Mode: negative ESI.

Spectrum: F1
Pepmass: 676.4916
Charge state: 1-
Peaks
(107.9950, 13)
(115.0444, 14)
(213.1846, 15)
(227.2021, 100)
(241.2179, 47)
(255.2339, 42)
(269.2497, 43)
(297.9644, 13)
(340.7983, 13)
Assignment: C36H71NO8P-; most likely C36H72NO8P as [M-H]-. No structure assigned. Elutes at 12.5 min. Collision energy 30.

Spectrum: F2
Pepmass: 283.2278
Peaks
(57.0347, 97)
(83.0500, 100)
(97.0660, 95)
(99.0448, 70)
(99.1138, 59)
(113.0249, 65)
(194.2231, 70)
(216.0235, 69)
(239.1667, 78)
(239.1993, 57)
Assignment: Best ion formula, uncertain: C17H31O3-. (p = 0.59) The spectrum may be mixed. Elutes at 13.2 min. Collision energy 30.
Assigned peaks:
- m/z 113.0249 C5H5O3-
- m/z 99.0448 C5H7O2-
- m/z 97.0660 C6H9O-
- m/z 83.0500 C5H7O-
- m/z 57.0347 C3H5O-

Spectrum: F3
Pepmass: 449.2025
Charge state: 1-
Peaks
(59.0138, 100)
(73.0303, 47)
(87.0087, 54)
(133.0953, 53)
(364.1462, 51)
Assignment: Best ion formula, uncertain: C20H33O11-. (p = 0.80) The spectrum may be mixed. Elutes at 12.2 min. Collision energy 30.
Assigned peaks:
- m/z 87.0087 C3H3O3-
- m/z 73.0303 C3H5O2-
- m/z 59.0138 C2H3O2-

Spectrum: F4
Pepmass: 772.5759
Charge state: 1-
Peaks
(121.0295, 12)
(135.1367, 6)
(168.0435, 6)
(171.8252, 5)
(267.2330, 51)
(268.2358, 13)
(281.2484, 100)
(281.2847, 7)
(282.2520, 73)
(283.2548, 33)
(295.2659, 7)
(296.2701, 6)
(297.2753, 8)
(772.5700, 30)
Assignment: Likely the lipid PE 38:2 (C43H82NO8P, [M-H]-). What was isolated is the M+2 isotope of that ion. (p = 0.87) The spectrum may be mixed. Elutes at 13.7 min. Collision energy 30.

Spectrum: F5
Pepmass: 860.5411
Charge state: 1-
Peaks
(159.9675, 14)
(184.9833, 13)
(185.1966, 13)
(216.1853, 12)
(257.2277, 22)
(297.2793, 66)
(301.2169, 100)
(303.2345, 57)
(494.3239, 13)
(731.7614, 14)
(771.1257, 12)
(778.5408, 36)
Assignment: Tentatively the lipid PE 40:5 (C45H80NO8P, [M-H+HCOONa]-). Another ion of the same compound would help confirm this. (p = 0.62). Elutes at 13.5 min. Collision energy 30.
Assigned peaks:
- m/z 778.5408 C44H77NO8P- (loss of C2H3NaO2)
- m/z 301.2169 C20H29O2-
- m/z 297.2793 C19H37O2-
- m/z 257.2277 C19H29-
- m/z 184.9833 CH7NaO7P-

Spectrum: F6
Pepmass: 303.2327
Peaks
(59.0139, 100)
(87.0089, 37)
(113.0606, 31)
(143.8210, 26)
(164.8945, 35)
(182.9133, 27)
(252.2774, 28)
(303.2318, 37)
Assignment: Best ion formula, uncertain: C20H31O2-. Possibly formed in the source. The spectrum may be mixed. Elutes at 10.9 min. Collision energy 30.

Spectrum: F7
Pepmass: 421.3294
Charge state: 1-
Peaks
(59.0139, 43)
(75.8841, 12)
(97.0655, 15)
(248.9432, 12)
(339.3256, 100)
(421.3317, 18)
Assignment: Unknown. The spectrum may be mixed. Elutes at 10.6 min. Collision energy 30.

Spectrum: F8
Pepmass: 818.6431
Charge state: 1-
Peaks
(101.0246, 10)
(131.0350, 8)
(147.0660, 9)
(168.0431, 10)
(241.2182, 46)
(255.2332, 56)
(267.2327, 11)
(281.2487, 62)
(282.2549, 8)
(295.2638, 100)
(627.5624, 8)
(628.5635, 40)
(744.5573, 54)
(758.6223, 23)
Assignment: Precursor loses C2H4O2 to 758.6223. Elutes at 12.6 min. Collision energy 30.

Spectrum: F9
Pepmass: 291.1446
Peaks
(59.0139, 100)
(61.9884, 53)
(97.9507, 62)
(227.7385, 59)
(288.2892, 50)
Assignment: Best ion formula, uncertain: C13H23O7-. Some main peaks are unassigned, so the spectrum may be mixed. Elutes at 11.0 min. Collision energy 30.

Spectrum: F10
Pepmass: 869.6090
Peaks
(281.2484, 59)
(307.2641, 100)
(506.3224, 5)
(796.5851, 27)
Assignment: Best ion formula, uncertain: C48H87NO10P-. Elutes at 13.7 min. Collision energy 30.

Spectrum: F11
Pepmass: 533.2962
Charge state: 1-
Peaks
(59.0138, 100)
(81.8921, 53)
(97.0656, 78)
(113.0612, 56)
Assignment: Best ion formula, uncertain: C26H45O11-. (p = 0.64) The spectrum may be mixed. Elutes at 10.7 min. Collision energy 30.
Assigned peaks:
- m/z 113.0612 C6H9O2-
- m/z 97.0656 C6H9O-
- m/z 59.0138 C2H3O2-

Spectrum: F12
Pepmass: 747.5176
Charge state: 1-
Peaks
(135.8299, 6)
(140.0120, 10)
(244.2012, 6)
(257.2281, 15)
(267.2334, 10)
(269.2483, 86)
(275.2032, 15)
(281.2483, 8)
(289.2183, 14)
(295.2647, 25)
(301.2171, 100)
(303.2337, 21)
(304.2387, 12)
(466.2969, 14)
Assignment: C40H76O10P-; most likely C40H77O10P as [M-H]-. No structure assigned. Likely class: Glycerophospholipids. A better scan would help confirm this. (p = 0.92). Elutes at 10.7 min. Collision energy 30.
Assigned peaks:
- m/z 303.2337 C20H31O2-
- m/z 301.2171 C20H29O2-
- m/z 295.2647 C19H35O2-
- m/z 281.2483 C18H33O2-
- m/z 269.2483 C17H33O2-
- m/z 267.2334 C17H31O2-
- m/z 257.2281 C19H29-
- m/z 140.0120 C6H4O4-•

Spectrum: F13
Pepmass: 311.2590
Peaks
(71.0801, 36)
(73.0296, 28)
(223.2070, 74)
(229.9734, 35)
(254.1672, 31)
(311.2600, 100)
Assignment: Best ion formula, uncertain: C19H35O3-. (p = 0.85) The spectrum may be mixed. Elutes at 12.4 min. Collision energy 30.
Assigned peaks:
- m/z 311.2600 C19H35O3- (precursor)
- m/z 223.2070 C15H27O- (loss of C4H8O2)
- m/z 73.0296 C3H5O2-

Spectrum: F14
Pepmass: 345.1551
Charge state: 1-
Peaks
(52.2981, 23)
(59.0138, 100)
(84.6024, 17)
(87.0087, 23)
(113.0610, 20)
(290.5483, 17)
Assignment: The ion is C16H25O8-. (p = 0.97) The spectrum may be mixed. Elutes at 13.2 min. Collision energy 30.
Assigned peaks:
- m/z 113.0610 C6H9O2-
- m/z 87.0087 C3H3O3-
- m/z 59.0138 C2H3O2-

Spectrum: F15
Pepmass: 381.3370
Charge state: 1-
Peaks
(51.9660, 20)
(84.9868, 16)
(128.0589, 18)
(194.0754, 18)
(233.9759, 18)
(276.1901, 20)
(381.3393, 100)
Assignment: Best ion formula, uncertain: C24H45O3-. The spectrum may be mixed. Elutes at 13.2 min. Collision energy 30.

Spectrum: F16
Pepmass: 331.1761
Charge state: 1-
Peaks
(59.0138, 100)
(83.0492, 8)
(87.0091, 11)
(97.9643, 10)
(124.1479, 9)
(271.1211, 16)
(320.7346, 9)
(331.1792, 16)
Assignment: The ion is C16H27O7-. A better scan would help confirm this. (p = 0.96) The spectrum may be mixed. Elutes at 11.4 min. Collision energy 30.
Assigned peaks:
- m/z 331.1792 C16H27O7- (precursor)
- m/z 87.0091 C3H3O3-
- m/z 83.0492 C5H7O-
- m/z 59.0138 C2H3O2-

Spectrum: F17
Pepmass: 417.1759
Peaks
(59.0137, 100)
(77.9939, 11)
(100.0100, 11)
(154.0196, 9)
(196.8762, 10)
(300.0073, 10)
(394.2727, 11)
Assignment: The ion is C19H29O10-. A better scan would help confirm this. (p = 0.96) The spectrum may be mixed. Elutes at 11.5 min. Collision energy 30.
Assigned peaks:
- m/z 59.0137 C2H3O2-

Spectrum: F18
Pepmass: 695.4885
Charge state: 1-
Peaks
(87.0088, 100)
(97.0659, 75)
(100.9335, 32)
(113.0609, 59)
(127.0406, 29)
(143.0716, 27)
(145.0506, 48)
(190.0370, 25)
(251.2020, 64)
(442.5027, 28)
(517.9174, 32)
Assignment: Ranked ion formulas (unconfirmed): C43H67O7- (score 0.83, explains 63%). The first would be C43H68O7 as [M-H]-. If C43H67O7-: main product ions: 251.2020 C16H27O2-, 145.0506 C6H9O4-, 143.0716 C7H11O3-, 127.0406 C6H7O3-, 113.0609 C6H9O2-, 97.0659 C6H9O-, 87.0088 C3H3O3-. Elutes at 11.0 min. Collision energy 30.

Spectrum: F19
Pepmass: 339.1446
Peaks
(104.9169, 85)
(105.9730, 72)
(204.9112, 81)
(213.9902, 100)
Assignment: Best ion formula, uncertain: C17H23O7-. Another ion of the same compound would help confirm this. The spectrum may be mixed. Elutes at 12.4 min. Collision energy 30.

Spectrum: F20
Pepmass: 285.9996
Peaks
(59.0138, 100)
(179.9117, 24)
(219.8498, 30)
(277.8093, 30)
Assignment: Likely inorganic or metal-containing ion. (p = 0.65) The spectrum may be mixed. Elutes at 11.8 min. Collision energy 30.

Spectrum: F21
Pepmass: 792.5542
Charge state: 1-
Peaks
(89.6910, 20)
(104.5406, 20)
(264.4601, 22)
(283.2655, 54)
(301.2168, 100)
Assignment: Tentatively the lipid PE 40:5 (C45H80NO8P, [M-H]-). Elutes at 12.3 min. Collision energy 30.

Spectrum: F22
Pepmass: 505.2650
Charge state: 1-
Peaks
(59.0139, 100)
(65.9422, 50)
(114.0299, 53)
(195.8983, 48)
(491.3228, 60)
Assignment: Best ion formula, uncertain: C24H41O11-. Another ion of the same compound would help confirm this. Some main peaks are unassigned, so the spectrum may be mixed. The spectrum may be mixed. Elutes at 12.2 min. Collision energy 30.

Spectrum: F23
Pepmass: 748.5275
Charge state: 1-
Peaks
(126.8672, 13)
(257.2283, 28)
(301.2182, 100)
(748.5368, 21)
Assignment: C43H75NO7P-; most likely C43H76NO7P as [M-H]-. No structure assigned. Likely class: Glycerophospholipids. (p = 0.74). Elutes at 11.7 min. Collision energy 30.
Assigned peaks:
- m/z 748.5368 C43H75NO7P- (precursor)
- m/z 257.2283 C19H29-

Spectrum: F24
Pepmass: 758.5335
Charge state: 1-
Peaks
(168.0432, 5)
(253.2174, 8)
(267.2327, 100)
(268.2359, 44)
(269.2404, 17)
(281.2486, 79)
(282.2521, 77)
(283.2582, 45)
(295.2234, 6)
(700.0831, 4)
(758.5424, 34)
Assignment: Best ion formula, uncertain: C41H77NO9P-. Another ion of the same compound would help confirm this. (p = 0.51). Elutes at 12.4 min. Collision energy 30.
Assigned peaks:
- m/z 758.5424 C41H77NO9P- (precursor)
- m/z 281.2486 C18H33O2-
- m/z 267.2327 C17H31O2-
- m/z 253.2174 C16H29O2-
- m/z 168.0432 C4H11NO4P-

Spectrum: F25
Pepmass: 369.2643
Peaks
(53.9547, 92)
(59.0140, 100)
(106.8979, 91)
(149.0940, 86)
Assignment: Best ion formula, uncertain: C21H37O5-. The spectrum may be mixed. Elutes at 12.1 min. Collision energy 30.

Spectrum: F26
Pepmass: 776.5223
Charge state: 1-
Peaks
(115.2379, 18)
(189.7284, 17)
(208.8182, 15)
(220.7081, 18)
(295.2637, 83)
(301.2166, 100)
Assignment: Best ion formula, uncertain: C44H75NO8P-. Elutes at 12.0 min. Collision energy 30.
Assigned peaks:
- m/z 301.2166 C20H29O2-
- m/z 295.2637 C19H35O2-

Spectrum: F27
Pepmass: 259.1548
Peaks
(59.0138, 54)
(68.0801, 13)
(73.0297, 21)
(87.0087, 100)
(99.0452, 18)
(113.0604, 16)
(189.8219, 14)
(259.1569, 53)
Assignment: Ranked ion formulas (unconfirmed): C13H23O5- (score 0.95, explains 81%). The first would be C13H24O5 as [M-H]-. If C13H23O5-: peaks explained: 113.0604 C6H9O2-, 99.0452 C5H7O2-, 87.0087 C3H3O3-, 73.0297 C3H5O2-, 59.0138 C2H3O2-. The spectrum may be mixed. Elutes at 13.8 min. Collision energy 30.

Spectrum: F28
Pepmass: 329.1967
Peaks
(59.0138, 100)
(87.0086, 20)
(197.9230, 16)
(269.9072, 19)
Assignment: Best ion formula, uncertain: C17H29O6-. (p = 0.87) The spectrum may be mixed. Elutes at 12.4 min. Collision energy 30.
Assigned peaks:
- m/z 87.0086 C3H3O3-
- m/z 59.0138 C2H3O2-

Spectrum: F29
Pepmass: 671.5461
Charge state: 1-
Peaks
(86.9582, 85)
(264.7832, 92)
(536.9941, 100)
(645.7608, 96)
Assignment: Likely inorganic or metal-containing ion. (p = 0.65). Elutes at 10.7 min. Collision energy 30.

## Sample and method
MS platform: Thermo Orbitrap ID-X Tribrid
Study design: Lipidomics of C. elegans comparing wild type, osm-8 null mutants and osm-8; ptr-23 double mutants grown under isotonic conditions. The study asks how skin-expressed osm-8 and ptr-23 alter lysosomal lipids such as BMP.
Sample: run type: pooled QC; method: negative mode lipidomics, C18; material: Worms; chromatography: Reversed phase; Thermo Accucore Vanquish C18+ UHPLC (100 x 2.1mm, 1.5um)
Study: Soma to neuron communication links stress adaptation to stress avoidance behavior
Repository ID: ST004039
